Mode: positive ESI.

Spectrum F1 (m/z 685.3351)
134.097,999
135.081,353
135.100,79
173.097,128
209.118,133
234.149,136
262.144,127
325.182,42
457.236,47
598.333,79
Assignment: Low-mass fragments fit 135.081 C9H11O+, 134.097 C9H12N+. It comes off at 11.9 min.

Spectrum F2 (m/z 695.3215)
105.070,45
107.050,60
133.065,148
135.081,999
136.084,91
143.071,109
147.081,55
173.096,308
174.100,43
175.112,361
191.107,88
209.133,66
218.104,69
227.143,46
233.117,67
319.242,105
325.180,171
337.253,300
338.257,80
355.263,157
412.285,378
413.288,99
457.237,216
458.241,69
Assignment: Low-mass fragments fit 135.081 C9H11O+, 107.050 C7H7O+. It comes off at 11.9 min.

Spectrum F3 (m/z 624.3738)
129.055,41 <C6H9O3+>
245.154,49 <C16H21O2+>
319.243,71 <C24H31+>
337.253,136 <C24H33O+>
355.263,999 <C24H35O2+>
356.266,281
412.284,142 <C26H38NO3+>
Assignment: Best ion formula, uncertain: C33H54NO10+. It comes off at 11.9 min.

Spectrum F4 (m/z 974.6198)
337.253,77 <C24H33O+>
355.263,999 <C24H35O2+>
356.267,245
373.274,96 <C24H37O3+>
443.279,163 <C27H39O5+>
444.282,50
Assignment: Best ion formula, uncertain: C54H88NO14+. This ion alone may not settle the call. It comes off at 12.0 min.

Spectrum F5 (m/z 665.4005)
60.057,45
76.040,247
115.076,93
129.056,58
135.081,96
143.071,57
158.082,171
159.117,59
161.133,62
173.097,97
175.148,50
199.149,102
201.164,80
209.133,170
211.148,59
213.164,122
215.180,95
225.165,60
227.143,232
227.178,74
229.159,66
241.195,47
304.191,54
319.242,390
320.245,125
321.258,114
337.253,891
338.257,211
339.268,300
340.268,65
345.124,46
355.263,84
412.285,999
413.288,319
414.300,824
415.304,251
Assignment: Low-mass fragments fit 161.133 C12H17+, 159.117 C12H15+, 158.082 C7H12NO3+, 135.081 C9H11O+, 129.056 C6H9O3+, 115.076 C6H11O2+. Tentative formulas, best first: C35H57N2O10+ 0.13. It comes off at 12.0 min.

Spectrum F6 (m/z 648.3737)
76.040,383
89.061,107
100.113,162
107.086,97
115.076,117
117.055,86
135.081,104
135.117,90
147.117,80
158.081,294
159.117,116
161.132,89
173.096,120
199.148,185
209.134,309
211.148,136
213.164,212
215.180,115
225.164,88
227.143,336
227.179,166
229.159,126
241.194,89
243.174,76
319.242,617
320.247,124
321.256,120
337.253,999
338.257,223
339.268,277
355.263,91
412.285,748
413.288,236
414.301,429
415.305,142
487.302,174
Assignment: Low-mass fragments fit 161.132 C12H17+, 159.117 C12H15+, 147.117 C11H15+, 135.117 C10H15+, 135.081 C9H11O+, 117.055 C5H9O3+, 115.076 C6H11O2+, 107.086 C8H11+, 100.113 C6H14N+, 89.061 C4H9O2+, 76.040 C2H6NO2+. It comes off at 12.0 min.

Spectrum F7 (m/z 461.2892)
81.071,86 <C6H9+>
95.086,77 <C7H11+>
101.061,46 <C5H9O2+>
105.071,67 <C8H9+>
107.086,84 <C8H11+>
109.102,54 <C8H13+>
121.101,60 <C9H13+>
133.102,42 <C10H13+>
135.117,71 <C10H15+>
143.071,43
145.101,58 <C11H13+>
147.117,99 <C11H15+>
149.133,58 <C11H17+>
159.117,73 <C12H15+>
161.132,118 <C12H17+>
163.148,49 <C12H19+>
175.148,62 <C13H19+>
193.123,91 <C12H17O2+>
199.148,55 <C15H19+>
207.138,113 <C13H19O2+>
213.164,143 <C16H21+>
215.180,49 <C16H23+>
227.143,59 <C16H19O+>
227.178,46
241.195,49 <C18H25+>
245.154,107 <C16H21O2+>
247.169,78 <C16H23O2+>
259.170,62 <C17H23O2+>
309.258,127 <C23H33+>
319.242,76 <C24H31+>
337.253,191 <C24H33O+>
338.256,52
351.232,77 <C24H31O2+>
355.263,999 <C24H35O2+>
356.266,283
369.242,69
Assignment: Likely formula C27H40O6 ([M+H]+, ion C27H41O6+). It comes off at 12.0 min.

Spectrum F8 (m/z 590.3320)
73.029,203 <C3H5O2+>
76.040,481 <C2H6NO2+>
84.081,241 <C5H10N+>
89.060,242
100.113,197 <C6H14N+>
105.071,151 <C8H9+>
107.086,151 <C8H11+>
109.066,168 <C7H9O+>
115.076,392 <C6H11O2+>
119.086,158 <C9H11+>
121.102,164 <C9H13+>
135.081,355 <C9H11O+>
135.118,211 <C10H15+>
143.071,570
158.081,355 <C7H12NO3+>
161.133,164 <C12H17+>
173.097,306 <C12H13O+>
175.149,150 <C13H19+>
184.073,213 <C9H12O4+•>
196.061,354 <C9H10NO4+>
201.164,211 <C15H21+>
203.144,157 <C14H19O+>
215.180,393 <C16H23+>
229.159,294 <C16H21O+>
229.196,170 <C17H25+>
321.258,561 <C24H33+>
337.254,187 <C24H33O+>
339.269,856 <C24H35O+>
340.272,165
355.264,355 <C24H35O2+>
395.256,462
396.260,172
414.301,999 <C26H40NO3+>
415.303,276
468.349,182 <C30H46NO3+>
485.324,210
Assignment: Best ion formula, uncertain: C32H48NO9+. It comes off at 12.1 min.

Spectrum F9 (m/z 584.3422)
89.061,70 <C4H9O2+>
105.070,42 <C8H9+>
135.081,193 <C9H11O+>
136.084,75
143.071,57
245.154,80 <C16H21O2+>
319.242,49 <C24H31+>
337.253,112
338.256,41
355.263,999 <C24H35O2+>
356.267,270
378.180,75
443.278,41
466.196,720
479.205,62
498.319,278 <C27H46O8+•>
509.215,92
Assignment: Best ion formula, uncertain: C30H50NO10+. It comes off at 12.2 min.

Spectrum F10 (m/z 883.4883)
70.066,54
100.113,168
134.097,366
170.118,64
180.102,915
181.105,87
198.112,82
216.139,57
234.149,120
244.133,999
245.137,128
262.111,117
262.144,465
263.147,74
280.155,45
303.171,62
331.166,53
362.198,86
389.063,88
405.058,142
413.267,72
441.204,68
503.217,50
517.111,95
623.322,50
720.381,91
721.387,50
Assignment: Low-mass fragments fit 134.097 C9H12N+, 100.113 C6H14N+. It comes off at 12.2 min.

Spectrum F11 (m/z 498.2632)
76.040,946
85.066,168 <C5H9O+>
95.086,109 <C7H11+>
107.086,135 <C8H11+>
121.102,175 <C9H13+>
133.102,122 <C10H13+>
135.117,200 <C10H15+>
147.117,200 <C11H15+>
149.133,248 <C11H17+>
158.081,519 <C7H12NO3+>
159.117,120 <C12H15+>
161.133,328 <C12H17+>
163.112,121 <C11H15O+>
163.148,125 <C12H19+>
175.148,354 <C13H19+>
177.127,185 <C12H17O+>
185.133,110 <C14H17+>
187.148,109 <C14H19+>
189.164,189 <C14H21+>
201.164,633 <C15H21+>
211.148,149 <C16H19+>
213.164,119 <C16H21+>
215.180,468 <C16H23+>
229.159,163 <C16H21O+>
229.195,133
238.144,144 <C13H20NO3+>
243.211,120 <C18H27+>
252.159,158 <C14H22NO3+>
257.190,127 <C18H25O+>
321.258,692
322.261,133
339.268,999 <C24H35O+>
340.272,211
413.266,241
414.302,838
415.305,191
Assignment: Best ion formula, uncertain: C26H41ClNO6+. Likely class: Benzene and substituted derivatives. This scan alone may not settle the call. It comes off at 12.2 min.

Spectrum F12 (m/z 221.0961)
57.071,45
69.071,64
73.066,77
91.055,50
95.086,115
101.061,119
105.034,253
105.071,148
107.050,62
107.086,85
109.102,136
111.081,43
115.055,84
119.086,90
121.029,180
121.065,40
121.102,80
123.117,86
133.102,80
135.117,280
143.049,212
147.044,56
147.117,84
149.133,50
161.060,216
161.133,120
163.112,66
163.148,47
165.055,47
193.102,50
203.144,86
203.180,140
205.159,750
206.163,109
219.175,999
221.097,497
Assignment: Mass differences fit C6H6 to 143.049. Low-mass fragments fit 147.117 C11H15+, 123.117 C9H15+, 119.086 C9H11+, 115.055 C9H7+, 109.102 C8H13+, 107.086 C8H11+, 107.050 C7H7O+, 105.071 C8H9+, 101.061 C5H9O2+, 95.086 C7H11+. It comes off at 12.2 min.

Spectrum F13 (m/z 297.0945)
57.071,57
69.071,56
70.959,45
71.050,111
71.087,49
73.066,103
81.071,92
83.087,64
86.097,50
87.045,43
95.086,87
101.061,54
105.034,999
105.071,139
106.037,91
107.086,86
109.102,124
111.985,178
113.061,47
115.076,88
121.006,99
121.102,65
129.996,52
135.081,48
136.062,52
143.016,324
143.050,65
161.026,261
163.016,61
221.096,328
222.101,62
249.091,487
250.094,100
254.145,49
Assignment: Low-mass fragments fit 136.062 C5H6N5+, 115.076 C6H11O2+, 109.102 C8H13+, 107.086 C8H11+, 105.071 C8H9+, 101.061 C5H9O2+, 95.086 C7H11+. Tentative formulas, best first: C18H17O2S+ 0.13. It comes off at 12.2 min.

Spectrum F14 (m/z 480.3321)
59.050,82 <C3H7O+>
69.071,74 <C5H9+>
71.087,92 <C5H11+>
81.071,107 <C6H9+>
83.086,103 <C6H11+>
87.081,131 <C5H11O+>
95.086,117 <C7H11+>
97.102,78 <C7H13+>
100.113,58
101.060,58 <C5H9O2+>
105.070,94 <C8H9+>
109.102,94 <C8H13+>
115.076,145 <C6H11O2+>
121.102,82 <C9H13+>
135.081,238 <C9H11O+>
135.117,104 <C10H15+>
143.071,121
149.133,98 <C11H17+>
161.132,77
173.096,149 <C12H13O+>
175.149,80 <C13H19+>
195.138,63 <C12H19O2+>
215.179,99 <C16H23+>
221.154,65 <C14H21O2+>
227.083,743
228.087,71
247.169,84 <C16H23O2+>
271.205,84
321.257,75 <C24H33+>
339.291,772 <C21H39O3+>
340.296,151
355.264,75 <C24H35O2+>
357.279,999 <C24H37O2+>
358.283,270
359.141,59
381.116,69
Assignment: Best ion formula, uncertain: C27H46NO6+. It comes off at 12.3 min.

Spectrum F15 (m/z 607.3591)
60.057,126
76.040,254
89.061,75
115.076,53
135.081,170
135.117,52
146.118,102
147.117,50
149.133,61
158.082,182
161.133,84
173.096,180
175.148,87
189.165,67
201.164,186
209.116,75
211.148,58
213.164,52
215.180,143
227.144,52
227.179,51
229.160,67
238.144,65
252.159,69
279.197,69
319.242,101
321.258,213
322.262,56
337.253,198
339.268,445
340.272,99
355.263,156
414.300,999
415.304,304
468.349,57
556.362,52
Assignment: Low-mass fragments fit 161.133 C12H17+, 158.082 C7H12NO3+, 149.133 C11H17+, 147.117 C11H15+, 135.117 C10H15+, 135.081 C9H11O+, 115.076 C6H11O2+, 89.061 C4H9O2+. It comes off at 12.3 min.

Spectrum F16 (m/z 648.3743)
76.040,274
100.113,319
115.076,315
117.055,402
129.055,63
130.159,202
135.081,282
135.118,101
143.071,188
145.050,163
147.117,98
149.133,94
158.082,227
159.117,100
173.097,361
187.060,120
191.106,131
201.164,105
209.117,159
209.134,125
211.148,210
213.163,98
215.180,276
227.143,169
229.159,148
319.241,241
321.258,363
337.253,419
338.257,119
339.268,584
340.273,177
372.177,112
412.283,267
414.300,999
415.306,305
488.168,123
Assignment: Low-mass fragments fit 159.117 C12H15+, 158.082 C7H12NO3+, 149.133 C11H17+, 147.117 C11H15+, 135.118 C10H15+, 135.081 C9H11O+, 130.159 C8H20N+, 129.055 C6H9O3+, 117.055 C5H9O3+, 115.076 C6H11O2+, 100.113 C6H14N+. It comes off at 12.3 min.

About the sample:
Organism: Fusarium fujikuroi
Mass spectrometer: Q Exactive
Medium: high-nitrogen ICI medium (60 mM NH4NO3)
Treatment: conditioned medium of R. solanacearum GMI1000 (ralsolamycin producer)
Material: culture extract
Project: Fusarium
